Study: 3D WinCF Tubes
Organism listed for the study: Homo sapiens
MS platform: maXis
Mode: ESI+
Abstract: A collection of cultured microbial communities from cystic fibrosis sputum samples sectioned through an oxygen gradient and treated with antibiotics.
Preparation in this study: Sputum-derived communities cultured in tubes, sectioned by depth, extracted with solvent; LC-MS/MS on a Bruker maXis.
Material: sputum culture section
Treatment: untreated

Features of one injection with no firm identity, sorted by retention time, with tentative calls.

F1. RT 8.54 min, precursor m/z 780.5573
strong (>30%): 184.073
medium (5-30%): 780.559 [C44H79NO8P+ precursor] 725.555 185.074 721.472 [C41H70O8P+ (loss of C3H9N)] 146.981 597.494 777.591 133.093 693.974 73.878 86.112 114.054 [C5H8NO2+] 147.005 [CH8O6P+] 640.497 524.477 721.525 724.561 [C42H79NO6P+ (loss of C2O2)] 435.023 331.195 204.142 206.069 598.556 [C40H72NO2+] 132.989 140.070 [C7H10NO2+] 239.240 668.475 [C41H67NO4P+] 765.519
Annotation: Best ion formula, uncertain: C44H79NO8P+.

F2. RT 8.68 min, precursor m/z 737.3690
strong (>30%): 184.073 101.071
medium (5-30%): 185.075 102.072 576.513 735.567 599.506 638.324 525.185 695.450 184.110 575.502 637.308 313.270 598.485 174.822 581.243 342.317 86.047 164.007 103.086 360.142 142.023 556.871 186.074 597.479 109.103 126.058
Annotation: Low-mass fragments fit 103.086 C4H11N2O+, 101.071 C4H9N2O+. No confident formula. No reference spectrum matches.

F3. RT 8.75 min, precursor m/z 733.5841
strong (>30%): 184.074
medium (5-30%): 185.074 593.511 86.095 592.575 162.125 133.099 155.150 692.445 313.271 [C19H37O3+] 85.102 [C6H13+] 590.548 [C38H72NO3+] 541.933 120.963 592.801 140.070 [C7H10NO2+] 564.453 265.246 335.197 342.310 448.243 97.102 [C7H13+] 589.061 593.929 176.017 563.551 [C36H71N2O2+] 377.232 213.105
Annotation: Probably PC O-32:2, C40H78NO7P, as [M+NH4]+.

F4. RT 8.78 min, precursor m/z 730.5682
strong (>30%): 184.072 339.293
medium (5-30%): 340.296 77.041 545.506 667.494 544.514 713.590 135.007 466.411 730.576 [C41H81NO7P+ precursor] 104.107 [C5H14NO+] 398.944 603.535 [C39H71O4+] 669.486 111.115 [C8H15+] 275.202 97.065 [C6H9O+] 545.567 [C38H73O+] 127.153 286.851 209.142 510.387 [C26H57NO6P+] 606.547 638.013 184.102 591.490 595.461
Annotation: Best ion formula, uncertain: C41H81NO7P+. This scan alone may not settle the call.

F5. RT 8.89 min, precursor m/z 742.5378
strong (>30%): 184.074 601.518 [C39H69O4+] 602.517 599.498 603.527 605.548 [C39H73O4+]
medium (5-30%): 600.507 [C35H71NO4P+] 575.503 [C37H67O4+] 695.468 125.000 [C2H6O4P+] 179.106 [C11H15O2+] 81.083 696.469 121.099 123.122 118.086 [C5H12NO2+] 414.871 230.135 681.411 228.041 [C9H11NO4P+] 247.242 [C18H31+] 296.291 313.316 97.102 [C7H13+] 81.071 [C6H9+] 189.158 306.280 [C20H36NO+] 338.327
Annotation: Best ion formula, uncertain: C41H77NO8P+. Likely class: Glycerophospholipids.

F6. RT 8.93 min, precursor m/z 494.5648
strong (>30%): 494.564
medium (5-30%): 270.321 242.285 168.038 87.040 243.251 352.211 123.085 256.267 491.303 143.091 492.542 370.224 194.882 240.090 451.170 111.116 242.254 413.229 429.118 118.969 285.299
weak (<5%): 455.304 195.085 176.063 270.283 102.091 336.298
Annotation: Best ion formula, uncertain: C34H72N+.

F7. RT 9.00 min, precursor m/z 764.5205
strong (>30%): 184.073 623.505 [C41H67O4+]
medium (5-30%): 185.077 624.511 [C37H71NO4P+] 625.524 762.602 627.536 [C41H71O4+] 603.530 623.594 621.522 [C42H69O3+] 186.083 85.099 324.298 725.482 133.131 166.062 [C5H13NO3P+] 365.135 762.380 619.502 101.072 145.097 177.164 [C13H21+] 626.391 124.924 127.115 202.158 [C14H20N+] 343.270 313.274 [C19H37O3+]
Annotation: Best ion formula, uncertain: C43H75NO8P+.

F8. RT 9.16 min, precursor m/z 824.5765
strong (>30%): 184.074
medium (5-30%): 423.342 [C26H47O4+] 424.347 641.503 [C41H70O3P+] 824.577 [C46H83NO9P+ precursor] 765.501 [C43H74O9P+ (loss of C3H9N)] 687.636 86.099 767.491 187.154 337.012 766.519 139.058 123.126 234.906 427.312 282.288 164.016 423.413 111.050 185.070 414.211 755.479 244.744 538.380 766.149 84.080 [C5H10N+] 204.071
Annotation: A weak lead: PC 38:5;O, C46H82NO9P, [M+H]+.
